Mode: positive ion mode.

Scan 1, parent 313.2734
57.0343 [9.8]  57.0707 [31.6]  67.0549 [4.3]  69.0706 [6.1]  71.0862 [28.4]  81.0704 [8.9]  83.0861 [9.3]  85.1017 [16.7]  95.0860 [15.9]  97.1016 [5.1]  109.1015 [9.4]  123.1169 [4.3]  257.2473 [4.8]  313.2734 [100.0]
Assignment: Likely the lipid MG 16:0 (C19H38O4, [M+H-H2O]+). (p = 0.84). Eluted at 852 s.
Peaks:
m/z 313.2734 C19H37O3+ precursor
m/z 257.2473 C16H33O2+ loss of C3H4O
m/z 123.1169 C9H15+
m/z 109.1015 C8H13+
m/z 97.1016 C7H13+
m/z 95.0860 C7H11+
m/z 85.1017 C6H13+
m/z 83.0861 C6H11+
m/z 81.0704 C6H9+
m/z 71.0862 C5H11+
m/z 69.0706 C5H9+
m/z 67.0549 C5H7+
m/z 57.0707 C4H9+
m/z 57.0343 C3H5O+

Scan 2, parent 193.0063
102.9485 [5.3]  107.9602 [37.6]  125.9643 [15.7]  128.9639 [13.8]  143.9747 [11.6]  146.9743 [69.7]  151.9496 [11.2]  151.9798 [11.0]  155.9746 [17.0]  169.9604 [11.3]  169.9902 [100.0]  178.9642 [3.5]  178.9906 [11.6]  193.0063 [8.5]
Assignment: Reads as inorganic or metal-containing ion. (p = 0.80). Eluted at 853 s.

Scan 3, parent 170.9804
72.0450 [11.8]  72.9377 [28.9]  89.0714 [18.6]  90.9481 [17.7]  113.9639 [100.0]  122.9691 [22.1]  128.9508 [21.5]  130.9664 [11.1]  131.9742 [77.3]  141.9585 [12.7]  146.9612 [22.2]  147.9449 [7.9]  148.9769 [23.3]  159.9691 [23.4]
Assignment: Reads as inorganic or metal-containing ion. (p = 0.65). Eluted at 859 s.

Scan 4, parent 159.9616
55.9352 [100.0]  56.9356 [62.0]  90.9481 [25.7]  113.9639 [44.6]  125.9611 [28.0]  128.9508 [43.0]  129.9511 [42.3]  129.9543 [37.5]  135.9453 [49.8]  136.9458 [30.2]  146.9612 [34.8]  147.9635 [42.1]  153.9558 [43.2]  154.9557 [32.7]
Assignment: Reads as inorganic or metal-containing ion. (p = 0.80). Eluted at 861 s.

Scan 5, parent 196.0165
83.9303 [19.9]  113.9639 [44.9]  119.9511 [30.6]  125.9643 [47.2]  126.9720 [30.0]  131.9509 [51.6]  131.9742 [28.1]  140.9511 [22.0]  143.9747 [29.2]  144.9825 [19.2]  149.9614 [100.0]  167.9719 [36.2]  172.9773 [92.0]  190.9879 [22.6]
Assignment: Reads as inorganic or metal-containing ion. (p = 0.80). Eluted at 871 s.

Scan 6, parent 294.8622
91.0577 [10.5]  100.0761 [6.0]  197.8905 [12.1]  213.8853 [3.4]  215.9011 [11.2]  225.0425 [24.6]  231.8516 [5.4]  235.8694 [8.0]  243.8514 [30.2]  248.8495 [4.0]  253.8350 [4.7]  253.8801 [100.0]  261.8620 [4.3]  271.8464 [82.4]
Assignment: Reads as inorganic or metal-containing ion. (p = 0.80). Eluted at 917 s.

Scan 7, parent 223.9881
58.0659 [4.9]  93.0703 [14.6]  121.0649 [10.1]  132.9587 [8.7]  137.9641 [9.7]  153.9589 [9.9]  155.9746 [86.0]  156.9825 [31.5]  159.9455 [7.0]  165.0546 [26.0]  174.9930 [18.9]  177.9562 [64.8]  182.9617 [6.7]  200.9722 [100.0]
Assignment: Reads as inorganic or metal-containing ion. (p = 0.80). Eluted at 928 s.

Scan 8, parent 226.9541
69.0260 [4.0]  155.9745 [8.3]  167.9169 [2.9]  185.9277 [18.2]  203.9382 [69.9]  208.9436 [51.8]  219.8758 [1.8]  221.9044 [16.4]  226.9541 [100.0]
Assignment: Reads as inorganic or metal-containing ion. (p = 0.80). Eluted at 934 s.

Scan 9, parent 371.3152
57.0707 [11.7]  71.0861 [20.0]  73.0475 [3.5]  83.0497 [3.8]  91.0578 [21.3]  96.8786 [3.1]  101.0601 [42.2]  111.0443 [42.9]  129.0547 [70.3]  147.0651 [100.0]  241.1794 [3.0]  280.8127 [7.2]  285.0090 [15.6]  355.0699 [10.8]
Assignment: Likely Di(2-ethylhexyl) adipate, CCCCC(CC)COC(=O)CCCCC(=O)OCC(CC)CCCC (C22H42O4, [M+H]+). Likely class: Fatty Acyls. (p = 0.72). Eluted at 944 s.
Peaks:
m/z 147.0651 C6H11O4+
m/z 129.0547 C6H9O3+
m/z 111.0443 C6H7O2+
m/z 101.0601 C5H9O2+
m/z 71.0861 C5H11+
m/z 57.0707 C4H9+ (piece *CCCC)
Structure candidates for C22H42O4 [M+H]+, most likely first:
Di(2-ethylhexyl) adipate, CCCCC(CC)COC(=O)CCCCC(=O)OCC(CC)CCCC 0.72
Dioctyl adipate, CCCCCCCCOC(=O)CCCCC(=O)OCCCCCCCC 0.07
none of these 0.21

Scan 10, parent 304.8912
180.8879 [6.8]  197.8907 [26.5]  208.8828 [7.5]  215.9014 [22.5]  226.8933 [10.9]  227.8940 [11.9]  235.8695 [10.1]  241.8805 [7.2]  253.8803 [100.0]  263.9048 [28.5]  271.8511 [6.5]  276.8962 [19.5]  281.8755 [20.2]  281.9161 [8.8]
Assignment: Reads as inorganic or metal-containing ion. (p = 0.80). Eluted at 966 s.

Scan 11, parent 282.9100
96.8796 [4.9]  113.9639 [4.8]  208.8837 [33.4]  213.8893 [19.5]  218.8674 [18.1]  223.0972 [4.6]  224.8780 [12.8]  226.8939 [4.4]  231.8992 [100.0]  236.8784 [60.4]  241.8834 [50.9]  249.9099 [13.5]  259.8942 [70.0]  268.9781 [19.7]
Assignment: Reads as inorganic or metal-containing ion. (p = 0.80). Eluted at 998 s.

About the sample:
MS platform: QExactive+
Run type: blank
Title: DOM LCMS Interlab Ring Trial - Lab 9
Keywords: Interlab DOM LCMS ring trial
Repository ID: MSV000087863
